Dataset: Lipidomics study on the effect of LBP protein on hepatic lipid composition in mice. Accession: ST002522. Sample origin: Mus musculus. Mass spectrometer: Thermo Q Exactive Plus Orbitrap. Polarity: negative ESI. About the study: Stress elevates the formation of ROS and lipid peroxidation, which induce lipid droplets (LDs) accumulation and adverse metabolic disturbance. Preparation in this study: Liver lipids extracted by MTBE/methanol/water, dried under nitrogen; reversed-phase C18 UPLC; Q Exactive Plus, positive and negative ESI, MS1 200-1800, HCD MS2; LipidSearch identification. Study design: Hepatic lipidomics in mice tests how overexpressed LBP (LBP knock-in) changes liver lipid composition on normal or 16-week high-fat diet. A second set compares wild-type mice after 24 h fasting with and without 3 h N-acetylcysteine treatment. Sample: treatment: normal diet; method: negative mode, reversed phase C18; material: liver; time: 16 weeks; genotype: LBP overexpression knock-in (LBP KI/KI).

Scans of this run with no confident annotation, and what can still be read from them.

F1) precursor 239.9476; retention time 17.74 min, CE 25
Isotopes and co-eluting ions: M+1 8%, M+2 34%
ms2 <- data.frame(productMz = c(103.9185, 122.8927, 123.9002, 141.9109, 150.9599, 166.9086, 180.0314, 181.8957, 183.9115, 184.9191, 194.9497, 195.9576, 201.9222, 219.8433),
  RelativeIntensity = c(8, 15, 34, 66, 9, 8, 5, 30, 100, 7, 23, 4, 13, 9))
Reads as inorganic or metal-containing ion. (p = 0.80)

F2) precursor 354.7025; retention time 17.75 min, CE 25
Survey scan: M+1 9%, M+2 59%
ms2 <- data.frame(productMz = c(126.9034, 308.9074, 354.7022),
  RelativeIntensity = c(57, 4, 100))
Reads as inorganic or metal-containing ion. This scan alone may not settle the call. (p = 0.78)

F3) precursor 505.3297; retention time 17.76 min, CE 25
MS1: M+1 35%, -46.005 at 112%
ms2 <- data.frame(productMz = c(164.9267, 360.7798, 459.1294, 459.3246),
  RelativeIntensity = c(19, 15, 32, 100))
Tentative composition C33H45O4-. This scan alone may not settle the call. (p = 0.70).
Assigned peaks: 459.3246 C32H43O2- (loss of CH2O2)

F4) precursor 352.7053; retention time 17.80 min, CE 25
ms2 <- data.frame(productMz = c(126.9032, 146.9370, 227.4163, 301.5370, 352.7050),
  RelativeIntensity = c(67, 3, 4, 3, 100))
Reads as inorganic or metal-containing ion. This scan alone may not settle the call. (p = 0.78)

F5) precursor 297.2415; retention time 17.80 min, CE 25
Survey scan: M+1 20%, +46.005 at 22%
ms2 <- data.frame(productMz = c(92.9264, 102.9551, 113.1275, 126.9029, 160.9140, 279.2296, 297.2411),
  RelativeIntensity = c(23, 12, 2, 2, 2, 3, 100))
Reads as inorganic or metal-containing ion. (p = 0.80)

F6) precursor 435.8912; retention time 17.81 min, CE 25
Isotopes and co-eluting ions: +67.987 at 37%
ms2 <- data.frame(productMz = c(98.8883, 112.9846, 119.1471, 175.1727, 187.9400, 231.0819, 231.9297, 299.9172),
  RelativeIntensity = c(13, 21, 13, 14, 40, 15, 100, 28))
Reads as inorganic or metal-containing ion. (p = 0.80)

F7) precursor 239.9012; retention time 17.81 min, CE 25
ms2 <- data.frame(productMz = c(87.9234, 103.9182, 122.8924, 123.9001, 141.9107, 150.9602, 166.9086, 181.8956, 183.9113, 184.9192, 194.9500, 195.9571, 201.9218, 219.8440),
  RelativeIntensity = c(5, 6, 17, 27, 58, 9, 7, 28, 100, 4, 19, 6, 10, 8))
Reads as inorganic or metal-containing ion. (p = 0.80) The spectrum may be mixed.

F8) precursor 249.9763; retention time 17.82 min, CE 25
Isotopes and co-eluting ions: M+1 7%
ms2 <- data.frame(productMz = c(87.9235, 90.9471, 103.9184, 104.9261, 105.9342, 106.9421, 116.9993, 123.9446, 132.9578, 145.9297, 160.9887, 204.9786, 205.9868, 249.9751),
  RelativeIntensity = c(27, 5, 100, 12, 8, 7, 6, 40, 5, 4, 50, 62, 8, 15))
Reads as inorganic or metal-containing ion. (p = 0.80)

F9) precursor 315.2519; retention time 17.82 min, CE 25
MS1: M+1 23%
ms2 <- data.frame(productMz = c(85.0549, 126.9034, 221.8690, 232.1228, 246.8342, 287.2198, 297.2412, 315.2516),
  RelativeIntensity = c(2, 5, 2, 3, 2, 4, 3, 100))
Composition C18H35O4-; not identified further. This scan alone may not settle the call.

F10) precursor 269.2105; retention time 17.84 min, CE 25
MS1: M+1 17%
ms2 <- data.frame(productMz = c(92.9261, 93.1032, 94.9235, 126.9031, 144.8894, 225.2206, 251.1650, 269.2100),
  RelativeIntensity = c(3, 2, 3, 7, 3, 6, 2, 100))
Tentative composition C16H29O3-.

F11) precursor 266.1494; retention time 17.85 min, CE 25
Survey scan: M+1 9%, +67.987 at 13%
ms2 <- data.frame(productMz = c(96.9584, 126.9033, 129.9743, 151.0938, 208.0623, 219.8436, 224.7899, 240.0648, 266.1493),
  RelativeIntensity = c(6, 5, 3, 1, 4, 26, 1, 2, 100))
Reads as inorganic or metal-containing ion. (p = 0.80)

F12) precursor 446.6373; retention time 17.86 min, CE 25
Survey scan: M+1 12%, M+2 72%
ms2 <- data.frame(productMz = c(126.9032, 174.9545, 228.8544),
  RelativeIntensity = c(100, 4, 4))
Reads as inorganic or metal-containing ion. This scan alone may not settle the call. (p = 0.78)

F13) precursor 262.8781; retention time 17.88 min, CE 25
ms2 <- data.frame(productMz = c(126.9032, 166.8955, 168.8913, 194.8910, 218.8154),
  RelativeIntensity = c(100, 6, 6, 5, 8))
Reads as inorganic or metal-containing ion. (p = 0.80) The spectrum may be mixed.

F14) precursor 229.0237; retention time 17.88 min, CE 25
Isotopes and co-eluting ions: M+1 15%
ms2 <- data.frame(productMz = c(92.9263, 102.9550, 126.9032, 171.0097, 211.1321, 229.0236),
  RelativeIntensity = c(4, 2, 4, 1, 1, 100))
Reads as inorganic or metal-containing ion. (p = 0.80)

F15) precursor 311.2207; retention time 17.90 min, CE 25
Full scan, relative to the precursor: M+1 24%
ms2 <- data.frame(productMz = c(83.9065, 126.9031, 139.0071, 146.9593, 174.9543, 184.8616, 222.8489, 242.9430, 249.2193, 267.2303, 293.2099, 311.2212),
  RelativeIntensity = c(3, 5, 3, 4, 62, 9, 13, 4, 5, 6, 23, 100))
Tentative composition C18H31O4-.

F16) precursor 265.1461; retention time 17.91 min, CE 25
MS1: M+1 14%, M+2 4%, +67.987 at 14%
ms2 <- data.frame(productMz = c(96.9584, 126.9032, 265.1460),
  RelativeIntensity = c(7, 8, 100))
Tentative composition C12H25O4S-.

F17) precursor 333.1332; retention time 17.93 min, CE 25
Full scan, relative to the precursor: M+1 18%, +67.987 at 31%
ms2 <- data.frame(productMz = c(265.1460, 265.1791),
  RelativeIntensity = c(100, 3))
[M-H+HCOONa]- of C12H26O4S; a weak lead is Dodecyl sulfate, CCCCCCCCCCCCOS(=O)(=O)O or something close to it. This ion alone may not settle the call. (p = 0.66).
Assigned peaks: 265.1460 C12H25O4S- (loss of CHNaO2)

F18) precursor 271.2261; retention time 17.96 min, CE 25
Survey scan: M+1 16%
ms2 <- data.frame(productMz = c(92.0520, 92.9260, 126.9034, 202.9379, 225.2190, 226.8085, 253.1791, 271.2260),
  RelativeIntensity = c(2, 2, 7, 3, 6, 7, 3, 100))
Tentative composition C16H31O3-. This scan alone may not settle the call.

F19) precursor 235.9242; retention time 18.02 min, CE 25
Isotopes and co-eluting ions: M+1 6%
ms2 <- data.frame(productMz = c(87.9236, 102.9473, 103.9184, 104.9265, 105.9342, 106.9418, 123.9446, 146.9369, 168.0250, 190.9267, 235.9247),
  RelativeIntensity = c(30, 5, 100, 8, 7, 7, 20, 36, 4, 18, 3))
Reads as inorganic or metal-containing ion. (p = 0.80)

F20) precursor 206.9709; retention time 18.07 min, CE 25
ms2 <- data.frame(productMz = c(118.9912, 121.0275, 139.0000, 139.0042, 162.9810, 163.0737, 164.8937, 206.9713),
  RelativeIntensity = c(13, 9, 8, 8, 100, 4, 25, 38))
Reads as inorganic or metal-containing ion. (p = 0.80)

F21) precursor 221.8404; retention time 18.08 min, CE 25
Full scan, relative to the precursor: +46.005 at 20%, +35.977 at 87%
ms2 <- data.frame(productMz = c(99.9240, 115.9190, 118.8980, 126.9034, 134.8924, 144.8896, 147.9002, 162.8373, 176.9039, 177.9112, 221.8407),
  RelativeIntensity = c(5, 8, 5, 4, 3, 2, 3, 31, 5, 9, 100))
Reads as inorganic or metal-containing ion. (p = 0.80)

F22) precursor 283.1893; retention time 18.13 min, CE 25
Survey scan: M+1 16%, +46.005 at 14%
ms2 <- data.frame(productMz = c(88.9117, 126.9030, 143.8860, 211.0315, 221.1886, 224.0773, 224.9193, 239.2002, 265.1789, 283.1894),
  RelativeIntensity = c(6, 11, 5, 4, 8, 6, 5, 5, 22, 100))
Composition C16H27O4-; not identified further. This scan alone may not settle the call.

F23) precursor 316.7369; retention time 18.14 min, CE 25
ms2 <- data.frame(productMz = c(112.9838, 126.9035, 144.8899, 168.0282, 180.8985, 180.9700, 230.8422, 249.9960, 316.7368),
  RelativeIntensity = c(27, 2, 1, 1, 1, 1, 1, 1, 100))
Reads as inorganic or metal-containing ion. This scan alone may not settle the call. (p = 0.78) The spectrum may be mixed.

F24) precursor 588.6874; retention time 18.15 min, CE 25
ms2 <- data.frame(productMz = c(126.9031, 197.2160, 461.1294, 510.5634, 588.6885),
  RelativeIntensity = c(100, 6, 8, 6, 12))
Reads as inorganic or metal-containing ion. (p = 0.65)

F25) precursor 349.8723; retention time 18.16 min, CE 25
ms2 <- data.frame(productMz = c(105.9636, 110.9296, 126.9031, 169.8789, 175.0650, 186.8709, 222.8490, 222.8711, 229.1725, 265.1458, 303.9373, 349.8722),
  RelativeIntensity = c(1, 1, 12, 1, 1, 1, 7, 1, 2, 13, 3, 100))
Reads as inorganic or metal-containing ion. (p = 0.80)

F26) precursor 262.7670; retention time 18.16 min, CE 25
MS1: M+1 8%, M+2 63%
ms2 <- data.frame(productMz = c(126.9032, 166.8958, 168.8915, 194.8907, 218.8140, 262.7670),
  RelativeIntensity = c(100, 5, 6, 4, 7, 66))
Reads as inorganic or metal-containing ion. (p = 0.80)

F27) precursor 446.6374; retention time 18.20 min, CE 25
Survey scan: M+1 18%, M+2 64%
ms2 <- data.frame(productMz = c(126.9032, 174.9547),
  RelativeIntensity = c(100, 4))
Reads as inorganic or metal-containing ion. (p = 0.65)

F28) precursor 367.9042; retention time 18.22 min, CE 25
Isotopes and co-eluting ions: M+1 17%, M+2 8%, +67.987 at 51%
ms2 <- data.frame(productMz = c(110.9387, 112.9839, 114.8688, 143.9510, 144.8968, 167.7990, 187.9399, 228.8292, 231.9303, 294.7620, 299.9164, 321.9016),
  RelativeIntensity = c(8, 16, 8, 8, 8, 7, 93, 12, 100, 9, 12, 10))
Reads as inorganic or metal-containing ion. (p = 0.80)

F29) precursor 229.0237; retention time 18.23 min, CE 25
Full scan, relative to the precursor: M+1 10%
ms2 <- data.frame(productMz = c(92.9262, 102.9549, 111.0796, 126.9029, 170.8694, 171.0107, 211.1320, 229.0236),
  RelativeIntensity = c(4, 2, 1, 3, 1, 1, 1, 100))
Reads as inorganic or metal-containing ion. (p = 0.80)
